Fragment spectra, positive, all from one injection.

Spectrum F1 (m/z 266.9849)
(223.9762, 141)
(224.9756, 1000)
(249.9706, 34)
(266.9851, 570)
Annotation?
Reads as inorganic or metal-containing ion. Elutes at 5300 s.

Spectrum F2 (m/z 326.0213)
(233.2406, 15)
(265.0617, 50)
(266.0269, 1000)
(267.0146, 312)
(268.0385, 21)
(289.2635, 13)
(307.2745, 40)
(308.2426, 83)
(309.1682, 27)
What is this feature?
Reads as inorganic or metal-containing ion. A better scan would help confirm this. Elutes at 5321 s.

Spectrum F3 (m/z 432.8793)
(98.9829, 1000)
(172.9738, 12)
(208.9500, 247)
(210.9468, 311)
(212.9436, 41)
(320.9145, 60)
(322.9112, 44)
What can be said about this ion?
Reads as inorganic or metal-containing ion. Elutes at 5336 s.

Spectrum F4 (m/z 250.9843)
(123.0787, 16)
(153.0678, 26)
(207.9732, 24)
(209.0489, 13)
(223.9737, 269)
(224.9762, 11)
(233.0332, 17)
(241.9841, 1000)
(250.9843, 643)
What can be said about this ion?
Reads as inorganic or metal-containing ion. Elutes at 5338 s.

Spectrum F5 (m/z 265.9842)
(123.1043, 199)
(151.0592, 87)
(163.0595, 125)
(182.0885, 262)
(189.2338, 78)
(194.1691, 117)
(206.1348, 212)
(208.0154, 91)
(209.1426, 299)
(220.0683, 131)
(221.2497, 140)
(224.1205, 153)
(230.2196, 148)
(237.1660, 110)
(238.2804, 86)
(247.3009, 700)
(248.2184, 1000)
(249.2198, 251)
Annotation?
Reads as inorganic or metal-containing ion. A better scan would help confirm this. Elutes at 5317 s.

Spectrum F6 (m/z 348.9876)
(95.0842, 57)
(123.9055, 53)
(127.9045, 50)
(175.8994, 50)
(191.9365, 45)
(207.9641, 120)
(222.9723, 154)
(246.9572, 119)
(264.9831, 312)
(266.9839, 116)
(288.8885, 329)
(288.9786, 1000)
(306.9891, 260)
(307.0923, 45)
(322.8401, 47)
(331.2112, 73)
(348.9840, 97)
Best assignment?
Reads as inorganic or metal-containing ion. Elutes at 5349 s.

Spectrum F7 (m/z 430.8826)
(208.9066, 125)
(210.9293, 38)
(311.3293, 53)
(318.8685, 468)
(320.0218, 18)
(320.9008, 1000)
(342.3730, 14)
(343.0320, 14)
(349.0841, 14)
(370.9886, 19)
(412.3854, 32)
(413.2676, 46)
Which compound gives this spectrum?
Reads as inorganic or metal-containing ion. Elutes at 5358 s.

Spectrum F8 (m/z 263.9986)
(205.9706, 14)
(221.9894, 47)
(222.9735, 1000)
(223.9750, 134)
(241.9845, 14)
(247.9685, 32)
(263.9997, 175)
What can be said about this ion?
Reads as inorganic or metal-containing ion. Elutes at 5310 s.

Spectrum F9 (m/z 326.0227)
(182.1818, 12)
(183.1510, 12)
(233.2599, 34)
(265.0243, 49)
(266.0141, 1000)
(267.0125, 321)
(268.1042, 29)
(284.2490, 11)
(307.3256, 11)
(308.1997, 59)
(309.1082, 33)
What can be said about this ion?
Reads as inorganic or metal-containing ion. A better scan would help confirm this. Elutes at 5389 s.

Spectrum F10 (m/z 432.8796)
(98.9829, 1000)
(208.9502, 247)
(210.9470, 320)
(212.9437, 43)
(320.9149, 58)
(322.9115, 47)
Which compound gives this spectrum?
Reads as inorganic or metal-containing ion. Elutes at 5397 s.

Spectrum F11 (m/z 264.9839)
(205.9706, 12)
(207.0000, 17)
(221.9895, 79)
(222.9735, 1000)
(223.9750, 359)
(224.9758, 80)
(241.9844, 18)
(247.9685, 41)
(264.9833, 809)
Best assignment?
Reads as inorganic or metal-containing ion. Elutes at 5374 s.

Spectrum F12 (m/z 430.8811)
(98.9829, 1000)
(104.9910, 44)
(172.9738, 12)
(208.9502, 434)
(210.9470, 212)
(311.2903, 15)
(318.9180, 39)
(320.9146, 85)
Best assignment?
Reads as inorganic or metal-containing ion. Elutes at 5295 s.

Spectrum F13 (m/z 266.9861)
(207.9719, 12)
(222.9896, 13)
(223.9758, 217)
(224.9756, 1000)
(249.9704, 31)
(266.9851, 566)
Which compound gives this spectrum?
Reads as inorganic or metal-containing ion. Elutes at 5382 s.

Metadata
Source: Homo sapiens
MS platform: LTQ Orbitrap Velos
This injection: extract: MPLEx chloroform/methanol, organic phase (lipids); treatment: pandemic H1N1 influenza virus (Cal04); method: lipidomics LC-MS/MS, positive mode, C18 column, LTQ Orbitrap Velos; time: 36 h; material: cultured lung cells, lipid extract; strain: Calu-3
Dataset: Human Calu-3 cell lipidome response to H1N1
